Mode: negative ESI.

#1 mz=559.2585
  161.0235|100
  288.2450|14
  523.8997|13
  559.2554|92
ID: Best ion formula, uncertain: C30H39O10-. This scan alone may not settle the call. (p = 0.82). RT 290 s. CE 30.
Peak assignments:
- m/z 161.0235 C9H5O3-
- m/z 288.2450 C20H32O-•
- m/z 559.2554 precursor

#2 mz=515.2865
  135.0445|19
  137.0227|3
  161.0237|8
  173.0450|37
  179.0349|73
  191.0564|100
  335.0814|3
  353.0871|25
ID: Ranked ion formulas (unconfirmed): C26H43O10- (79% of fragment height). If right, neutral C26H44O10, [M-H]-. Assuming C26H43O10-: peaks explained: 191.0564 C7H11O6-, 179.0349 C9H7O4-, 173.0450 C7H9O5-, 161.0237 C9H5O3-, 135.0445 C8H7O2-. The spectrum may be mixed. RT 293 s. CE 30.

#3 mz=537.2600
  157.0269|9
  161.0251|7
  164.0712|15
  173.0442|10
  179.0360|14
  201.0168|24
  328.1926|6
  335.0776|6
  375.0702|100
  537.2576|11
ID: Best ion formula, uncertain: C30H37N2O7-. This scan alone may not settle the call. Much of the strong signal is not assigned to this ion. The spectrum may be mixed. RT 295 s. CE 30.

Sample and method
Source: Ipomoea batatas
Mass spectrometer: Shimadzu LCMS-9030
Run details: material: leaves; extract: 80% methanol; strain: Jane; method: reversed-phase C18, negative mode, Shimadzu LCMS-9030 qTOF; number: 1
Project: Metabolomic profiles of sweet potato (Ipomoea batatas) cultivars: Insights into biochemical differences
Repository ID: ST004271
